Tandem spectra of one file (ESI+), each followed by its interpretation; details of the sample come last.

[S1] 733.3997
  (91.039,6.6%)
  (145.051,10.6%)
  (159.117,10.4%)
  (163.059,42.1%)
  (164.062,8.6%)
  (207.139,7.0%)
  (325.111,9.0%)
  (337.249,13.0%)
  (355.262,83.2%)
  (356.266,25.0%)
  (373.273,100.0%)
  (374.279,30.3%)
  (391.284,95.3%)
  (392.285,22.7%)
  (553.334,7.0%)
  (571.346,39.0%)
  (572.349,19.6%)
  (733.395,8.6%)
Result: Tentative composition C36H61O15+. This scan alone may not settle the call. Elutes at 4.4 min.
Peak formulas, by exact mass: 733.395 C36H61O15+ precursor; 571.346 C30H51O10+; 553.334 C30H49O9+; 391.284 C24H39O4+; 373.273 C24H37O3+; 355.262 C24H35O2+; 337.249 C24H33O+; 325.111 C12H21O10+; 207.139 C13H19O2+; 163.059 C6H11O5+; 159.117 C12H15+; 145.051 C6H9O4+; 91.039 C3H7O3+

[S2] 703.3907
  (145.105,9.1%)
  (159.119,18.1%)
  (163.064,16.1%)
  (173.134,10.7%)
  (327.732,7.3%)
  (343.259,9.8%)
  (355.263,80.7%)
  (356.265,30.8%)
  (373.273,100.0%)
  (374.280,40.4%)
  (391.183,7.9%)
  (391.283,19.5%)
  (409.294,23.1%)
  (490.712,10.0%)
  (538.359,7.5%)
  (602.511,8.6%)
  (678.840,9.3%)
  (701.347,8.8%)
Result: Tentative composition C35H59O14+. Class: Steroids and steroid derivatives. Elutes at 4.4 min.
Peak formulas, by exact mass: 409.294 C24H41O5+; 391.283 C24H39O4+; 391.183 C14H31O12+; 373.273 C24H37O3+; 355.263 C24H35O2+; 343.259 C23H35O2+; 173.134 C13H17+

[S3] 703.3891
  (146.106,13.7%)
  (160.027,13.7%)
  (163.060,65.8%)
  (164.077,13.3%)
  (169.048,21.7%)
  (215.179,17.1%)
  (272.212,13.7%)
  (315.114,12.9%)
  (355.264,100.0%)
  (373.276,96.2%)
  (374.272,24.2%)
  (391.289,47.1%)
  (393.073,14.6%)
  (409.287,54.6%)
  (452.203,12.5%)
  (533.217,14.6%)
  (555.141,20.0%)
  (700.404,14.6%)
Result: Tentative composition C35H59O14+. This scan alone may not settle the call. Elutes at 4.4 min.
Peak formulas, by exact mass: 533.217 C24H37O13+; 373.276 C24H37O3+; 355.264 C24H35O2+; 315.114 C25H15+; 215.179 C16H23+; 169.048 C8H9O4+; 163.060 C6H11O5+

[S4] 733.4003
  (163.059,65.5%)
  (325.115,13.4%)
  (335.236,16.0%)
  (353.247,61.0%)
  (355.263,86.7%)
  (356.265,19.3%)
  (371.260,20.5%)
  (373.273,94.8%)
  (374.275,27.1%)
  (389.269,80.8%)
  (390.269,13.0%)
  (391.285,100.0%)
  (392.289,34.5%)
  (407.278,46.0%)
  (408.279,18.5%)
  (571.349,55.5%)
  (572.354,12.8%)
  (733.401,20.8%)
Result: Tentative composition C36H61O15+. This scan alone may not settle the call. Elutes at 4.4 min.
Peak formulas, by exact mass: 733.401 C36H61O15+ precursor; 571.349 C30H51O10+; 407.278 C24H39O5+; 391.285 C24H39O4+; 389.269 C24H37O4+; 373.273 C24H37O3+; 371.260 C24H35O3+; 355.263 C24H35O2+; 353.247 C24H33O2+; 335.236 C24H31O+; 325.115 C12H21O10+; 163.059 C6H11O5+

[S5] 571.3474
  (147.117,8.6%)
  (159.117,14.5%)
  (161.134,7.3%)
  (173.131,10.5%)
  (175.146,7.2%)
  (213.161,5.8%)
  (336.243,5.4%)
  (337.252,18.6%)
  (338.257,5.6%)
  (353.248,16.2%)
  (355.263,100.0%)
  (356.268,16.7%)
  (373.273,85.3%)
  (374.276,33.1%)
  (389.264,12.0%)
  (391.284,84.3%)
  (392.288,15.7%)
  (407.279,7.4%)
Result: Ion C30H51O10+, likely [M+H]+ of C30H50O10; structure open. Class: Steroids and steroid derivatives. Elutes at 4.4 min.
Peak formulas, by exact mass: 407.279 C24H39O5+; 391.284 C24H39O4+; 389.264 C24H37O4+; 373.273 C24H37O3+; 175.146 C13H19+; 173.131 C13H17+; 161.134 C12H17+; 159.117 C12H15+; 147.117 C11H15+
Structure candidates for C30H50O10 [M+H]+, most likely first: CC(CCC(=O)O)C1CCC2C3C(O)C(OC4OC(CO)C(O)C(O)C4O)C4CC(O)CCC4(C)C3CCC12C (in silico), p=0.09; CC(CCC(=O)O)C1CCC2C3C(O)C(O)C4CC(OC5OC(CO)C(O)C(O)C5O)CCC4(C)C3CCC12C, p=0.06; not listed, p=0.85

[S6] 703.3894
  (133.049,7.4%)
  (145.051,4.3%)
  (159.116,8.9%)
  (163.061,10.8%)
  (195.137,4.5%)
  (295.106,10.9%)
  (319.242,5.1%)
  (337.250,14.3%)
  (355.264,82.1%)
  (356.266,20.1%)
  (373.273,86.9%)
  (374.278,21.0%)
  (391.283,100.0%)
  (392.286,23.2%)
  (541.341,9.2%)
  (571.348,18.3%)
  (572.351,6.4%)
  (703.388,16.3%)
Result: Ion C35H59O14+, likely [M+H]+ of C35H58O14; structure open. Class: Steroids and steroid derivatives. Elutes at 4.5 min.
Peak formulas, by exact mass: 703.388 C35H59O14+ precursor; 571.348 C30H51O10+; 541.341 C29H49O9+; 391.283 C24H39O4+; 373.273 C24H37O3+; 355.264 C24H35O2+; 337.250 C24H33O+; 319.242 C24H31+; 195.137 C12H19O2+; 163.061 C6H11O5+; 159.116 C12H15+; 133.049 C5H9O4+

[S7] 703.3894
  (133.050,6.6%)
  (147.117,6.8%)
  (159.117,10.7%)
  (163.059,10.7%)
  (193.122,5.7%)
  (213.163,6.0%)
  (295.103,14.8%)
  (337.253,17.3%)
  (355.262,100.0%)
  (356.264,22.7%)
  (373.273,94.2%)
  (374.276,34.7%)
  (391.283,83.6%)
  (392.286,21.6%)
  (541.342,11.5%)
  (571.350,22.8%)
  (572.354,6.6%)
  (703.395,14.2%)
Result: Ion C35H59O14+, likely [M+H]+ of C35H58O14; structure open. Class: Steroids and steroid derivatives. Elutes at 4.5 min.
Peak formulas, by exact mass: 703.395 C35H59O14+ precursor; 571.350 C30H51O10+; 541.342 C29H49O9+; 391.283 C24H39O4+; 373.273 C24H37O3+; 355.262 C24H35O2+; 337.253 C24H33O+; 295.103 C11H19O9+; 213.163 C16H21+; 193.122 C12H17O2+; 163.059 C6H11O5+; 159.117 C12H15+; 147.117 C11H15+; 133.050 C5H9O4+

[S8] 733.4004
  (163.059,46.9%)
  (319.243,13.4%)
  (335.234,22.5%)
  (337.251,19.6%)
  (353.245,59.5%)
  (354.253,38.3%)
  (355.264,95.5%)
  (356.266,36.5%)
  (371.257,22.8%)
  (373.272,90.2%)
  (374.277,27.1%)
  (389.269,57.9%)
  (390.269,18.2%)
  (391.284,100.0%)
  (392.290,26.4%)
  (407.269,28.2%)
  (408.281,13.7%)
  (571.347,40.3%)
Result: Tentative composition C36H61O15+. This scan alone may not settle the call. Elutes at 4.5 min.
Peak formulas, by exact mass: 571.347 C30H51O10+; 391.284 C24H39O4+; 389.269 C24H37O4+; 373.272 C24H37O3+; 371.257 C24H35O3+; 355.264 C24H35O2+; 353.245 C24H33O2+; 337.251 C24H33O+; 335.234 C24H31O+; 319.243 C24H31+; 163.059 C6H11O5+

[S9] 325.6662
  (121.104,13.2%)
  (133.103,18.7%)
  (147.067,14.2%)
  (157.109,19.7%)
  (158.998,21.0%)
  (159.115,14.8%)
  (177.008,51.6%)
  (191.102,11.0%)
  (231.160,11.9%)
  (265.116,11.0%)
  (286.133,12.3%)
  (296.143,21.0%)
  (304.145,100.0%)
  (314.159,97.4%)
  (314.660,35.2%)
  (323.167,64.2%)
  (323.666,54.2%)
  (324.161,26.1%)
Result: No confident match or formula. Elutes at 4.5 min.

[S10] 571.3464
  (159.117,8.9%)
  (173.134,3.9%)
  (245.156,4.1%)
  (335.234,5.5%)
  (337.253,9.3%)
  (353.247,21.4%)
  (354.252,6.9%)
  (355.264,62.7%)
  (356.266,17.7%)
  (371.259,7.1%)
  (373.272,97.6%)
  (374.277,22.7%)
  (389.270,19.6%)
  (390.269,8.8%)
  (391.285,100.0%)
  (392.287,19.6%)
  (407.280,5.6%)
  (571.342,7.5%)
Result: Ion C30H51O10+, likely [M+H]+ of C30H50O10; structure open. This scan alone may not settle the call. Elutes at 4.5 min.
Peak formulas, by exact mass: 571.342 C30H51O10+ precursor; 407.280 C24H39O5+; 391.285 C24H39O4+; 389.270 C24H37O4+; 373.272 C24H37O3+; 159.117 C12H15+
Structure candidates for C30H50O10 [M+H]+, most likely first: CC(CCC(=O)O)C1CCC2C3C(O)CC4CC(OC5OC(CO)C(O)C(O)C5O)CCC4(C)C3CC(O)C12C, p=0.13; CC(CCC(=O)O)C1CCC2C3C(O)C(O)C4CC(OC5OC(CO)C(O)C(O)C5O)CCC4(C)C3CCC12C, p=0.08; not listed, p=0.79

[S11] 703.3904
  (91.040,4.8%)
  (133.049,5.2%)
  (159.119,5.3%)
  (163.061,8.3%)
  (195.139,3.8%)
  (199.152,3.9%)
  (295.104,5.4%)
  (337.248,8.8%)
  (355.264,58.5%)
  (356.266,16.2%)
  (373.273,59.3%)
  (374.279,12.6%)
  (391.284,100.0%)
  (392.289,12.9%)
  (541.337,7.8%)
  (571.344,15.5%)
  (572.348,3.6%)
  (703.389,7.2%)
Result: Ion C35H59O14+, likely [M+H]+ of C35H58O14; structure open. Class: Steroids and steroid derivatives. Elutes at 4.5 min.
Peak formulas, by exact mass: 703.389 C35H59O14+ precursor; 571.344 C30H51O10+; 541.337 C29H49O9+; 391.284 C24H39O4+; 373.273 C24H37O3+; 355.264 C24H35O2+; 295.104 C11H19O9+; 163.061 C6H11O5+; 133.049 C5H9O4+; 91.040 C3H7O3+

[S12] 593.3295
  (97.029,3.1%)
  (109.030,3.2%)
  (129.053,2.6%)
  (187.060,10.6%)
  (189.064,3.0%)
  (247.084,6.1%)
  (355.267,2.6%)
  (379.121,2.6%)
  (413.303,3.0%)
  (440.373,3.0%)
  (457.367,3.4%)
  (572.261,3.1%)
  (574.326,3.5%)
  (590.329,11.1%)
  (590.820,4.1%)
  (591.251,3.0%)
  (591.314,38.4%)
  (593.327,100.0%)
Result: Tentative composition C33H45N4O6+. This scan alone may not settle the call. Elutes at 4.5 min.

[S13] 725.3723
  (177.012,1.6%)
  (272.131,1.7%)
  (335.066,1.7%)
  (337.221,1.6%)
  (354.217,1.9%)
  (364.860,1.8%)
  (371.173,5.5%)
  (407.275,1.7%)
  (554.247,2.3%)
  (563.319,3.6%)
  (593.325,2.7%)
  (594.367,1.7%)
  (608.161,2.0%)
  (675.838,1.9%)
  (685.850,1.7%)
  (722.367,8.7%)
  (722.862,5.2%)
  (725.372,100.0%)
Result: Ion formula C35H58NaO14+; adduct and structure open. This ion alone may not settle the call. Elutes at 4.5 min.

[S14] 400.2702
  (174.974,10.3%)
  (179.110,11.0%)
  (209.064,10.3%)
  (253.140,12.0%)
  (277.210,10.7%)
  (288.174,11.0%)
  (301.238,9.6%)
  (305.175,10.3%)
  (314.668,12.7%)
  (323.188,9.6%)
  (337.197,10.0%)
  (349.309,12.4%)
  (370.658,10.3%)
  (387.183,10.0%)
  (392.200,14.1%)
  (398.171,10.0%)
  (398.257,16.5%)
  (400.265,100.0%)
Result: Tentative composition C21H38NO6+. This scan alone may not settle the call. Elutes at 4.5 min.

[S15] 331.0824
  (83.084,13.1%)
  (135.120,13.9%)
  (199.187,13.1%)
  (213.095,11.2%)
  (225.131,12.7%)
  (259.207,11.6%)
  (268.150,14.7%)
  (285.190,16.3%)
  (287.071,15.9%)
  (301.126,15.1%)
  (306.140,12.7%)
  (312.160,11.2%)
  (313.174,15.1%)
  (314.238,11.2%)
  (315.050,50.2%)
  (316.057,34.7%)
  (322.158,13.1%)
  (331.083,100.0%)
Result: Tentative composition C17H15O7+. Elutes at 4.5 min.

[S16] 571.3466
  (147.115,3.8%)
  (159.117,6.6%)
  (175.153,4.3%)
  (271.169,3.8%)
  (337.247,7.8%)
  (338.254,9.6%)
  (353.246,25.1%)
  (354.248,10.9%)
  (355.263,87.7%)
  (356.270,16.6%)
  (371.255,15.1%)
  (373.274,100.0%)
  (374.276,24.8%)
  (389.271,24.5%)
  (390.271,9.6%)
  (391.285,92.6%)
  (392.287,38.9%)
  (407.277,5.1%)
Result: Ion C30H51O10+, likely [M+H]+ of C30H50O10; structure open. This scan alone may not settle the call. Elutes at 4.5 min.
Peak formulas, by exact mass: 407.277 C24H39O5+; 391.285 C24H39O4+; 389.271 C24H37O4+; 373.274 C24H37O3+; 159.117 C12H15+
Structure candidates for C30H50O10 [M+H]+, most likely first: CC(CCC(=O)O)C1CCC2C3C(O)CC4CC(OC5OC(CO)C(O)C(O)C5O)CCC4(C)C3CC(O)C12C, p=0.13; CC(CCC(=O)O)C1CCC2C3C(O)C(O)C4CC(OC5OC(CO)C(O)C(O)C5O)CCC4(C)C3CCC12C, p=0.08; not listed, p=0.79

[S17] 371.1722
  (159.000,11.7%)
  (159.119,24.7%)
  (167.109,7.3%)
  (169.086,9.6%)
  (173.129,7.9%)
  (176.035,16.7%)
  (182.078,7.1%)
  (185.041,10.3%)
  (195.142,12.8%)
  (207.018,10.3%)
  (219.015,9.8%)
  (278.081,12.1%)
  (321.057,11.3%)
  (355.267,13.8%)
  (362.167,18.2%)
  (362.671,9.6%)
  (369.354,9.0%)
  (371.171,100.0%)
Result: Mass differences fit C6H8O6 to 195.142. Elutes at 4.5 min.

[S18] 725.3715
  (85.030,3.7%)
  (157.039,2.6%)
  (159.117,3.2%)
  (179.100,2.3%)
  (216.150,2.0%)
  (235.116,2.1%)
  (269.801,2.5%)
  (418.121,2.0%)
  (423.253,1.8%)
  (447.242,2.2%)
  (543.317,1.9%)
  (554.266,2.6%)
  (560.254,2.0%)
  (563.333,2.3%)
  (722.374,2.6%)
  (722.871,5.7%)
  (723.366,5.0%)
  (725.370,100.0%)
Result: Ion C35H58NaO14+, likely [M+Na]+ of C35H58O14; structure open. Class: Steroids and steroid derivatives. This ion alone may not settle the call. Elutes at 4.5 min.
Peak formulas, by exact mass: 725.370 C35H58NaO14+ precursor; 423.253 C25H36NaO4+; 235.116 C10H19O6+; 159.117 C12H15+; 85.030 C4H5O2+

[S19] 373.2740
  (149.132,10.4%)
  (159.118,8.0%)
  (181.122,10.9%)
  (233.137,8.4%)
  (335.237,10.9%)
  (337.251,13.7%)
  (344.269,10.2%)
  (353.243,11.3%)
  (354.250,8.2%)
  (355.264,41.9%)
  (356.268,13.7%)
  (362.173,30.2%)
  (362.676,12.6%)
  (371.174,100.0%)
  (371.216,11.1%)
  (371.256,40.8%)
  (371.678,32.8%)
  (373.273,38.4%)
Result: Tentative composition C24H37O3+. Possibly formed in the source. Elutes at 4.6 min.

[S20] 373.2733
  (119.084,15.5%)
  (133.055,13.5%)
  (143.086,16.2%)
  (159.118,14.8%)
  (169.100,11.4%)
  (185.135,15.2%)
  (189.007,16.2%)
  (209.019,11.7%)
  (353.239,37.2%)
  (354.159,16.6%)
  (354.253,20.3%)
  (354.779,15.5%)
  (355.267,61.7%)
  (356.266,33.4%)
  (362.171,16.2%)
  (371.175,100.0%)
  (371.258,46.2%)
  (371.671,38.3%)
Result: Unknown. Elutes at 4.6 min.

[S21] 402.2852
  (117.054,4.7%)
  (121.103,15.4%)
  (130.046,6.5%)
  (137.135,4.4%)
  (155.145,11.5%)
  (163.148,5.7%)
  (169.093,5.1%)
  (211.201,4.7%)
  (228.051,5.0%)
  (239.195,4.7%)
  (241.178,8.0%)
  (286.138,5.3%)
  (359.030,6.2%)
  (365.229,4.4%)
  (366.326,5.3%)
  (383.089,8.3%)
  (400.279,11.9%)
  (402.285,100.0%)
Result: Ion formula C21H40NO6+; adduct and structure open. This scan alone may not settle the call. Elutes at 4.6 min.

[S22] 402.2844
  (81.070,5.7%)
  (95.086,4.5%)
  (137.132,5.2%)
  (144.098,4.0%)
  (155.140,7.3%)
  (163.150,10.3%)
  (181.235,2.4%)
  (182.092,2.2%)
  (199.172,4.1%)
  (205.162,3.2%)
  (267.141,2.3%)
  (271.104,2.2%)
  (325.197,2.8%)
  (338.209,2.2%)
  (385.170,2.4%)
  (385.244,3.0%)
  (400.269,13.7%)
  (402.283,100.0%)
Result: Ion formula C21H40NO6+; adduct and structure open. This scan alone may not settle the call. Elutes at 4.6 min.

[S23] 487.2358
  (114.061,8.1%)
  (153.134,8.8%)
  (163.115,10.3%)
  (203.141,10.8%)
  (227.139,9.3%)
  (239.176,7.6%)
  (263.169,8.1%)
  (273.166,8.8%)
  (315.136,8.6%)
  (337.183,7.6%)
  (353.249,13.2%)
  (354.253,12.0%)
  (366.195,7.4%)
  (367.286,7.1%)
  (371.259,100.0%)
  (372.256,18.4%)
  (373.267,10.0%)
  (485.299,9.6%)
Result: Tentative composition C24H39O8S+. Class: Steroids and steroid derivatives. This scan alone may not settle the call. Elutes at 4.6 min.
Peak formulas, by exact mass: 371.259 C21H39O3S+; 367.286 C22H39O4+; 353.249 C21H37O2S+; 263.169 C13H27O3S+; 203.141 C14H19O+; 163.115 C8H19OS+
Structure candidates for C24H38O8S [M+H]+, most likely first: CC(CCC(=O)O)C1CCC2C3C(OS(=O)(=O)O)CC4CC(=O)CCC4(C)C3CC(O)C12C, p=0.25; not listed, p=0.75

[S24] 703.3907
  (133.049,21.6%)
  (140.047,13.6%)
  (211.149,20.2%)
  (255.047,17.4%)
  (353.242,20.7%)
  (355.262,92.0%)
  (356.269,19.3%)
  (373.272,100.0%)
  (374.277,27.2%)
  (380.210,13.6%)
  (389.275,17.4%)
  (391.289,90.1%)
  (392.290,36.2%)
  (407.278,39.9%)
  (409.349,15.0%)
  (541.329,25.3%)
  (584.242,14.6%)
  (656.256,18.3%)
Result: Tentative composition C35H59O14+. Elutes at 4.6 min.
Peak formulas, by exact mass: 409.349 C29H45O+; 407.278 C24H39O5+; 373.272 C24H37O3+; 355.262 C24H35O2+; 211.149 C16H19+; 133.049 C5H9O4+

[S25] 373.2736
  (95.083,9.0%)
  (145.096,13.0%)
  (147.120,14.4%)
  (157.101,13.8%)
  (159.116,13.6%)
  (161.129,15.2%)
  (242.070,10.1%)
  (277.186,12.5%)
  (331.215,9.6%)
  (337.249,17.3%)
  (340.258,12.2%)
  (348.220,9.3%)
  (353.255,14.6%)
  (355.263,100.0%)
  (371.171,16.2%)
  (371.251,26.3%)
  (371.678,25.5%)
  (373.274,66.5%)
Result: Ion formula C24H37O3+; adduct and structure open. Elutes at 4.7 min.

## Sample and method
Source: Mus musculus
Instrument: maXis
Preparation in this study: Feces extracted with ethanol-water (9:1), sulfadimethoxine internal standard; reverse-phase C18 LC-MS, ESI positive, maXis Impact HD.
Time: 6 months
Strain: C57Bl/6
Health: NASH, HCC
Material: feces
Extract: ethanol-water (9:1)
Method: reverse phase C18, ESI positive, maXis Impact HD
Treatment: normal chow diet
Antibiotics: none
Project: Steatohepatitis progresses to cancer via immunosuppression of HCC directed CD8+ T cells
Keywords: Steatohepatitis, cancer, immunosuppression, NASH, NAFLD, HCC
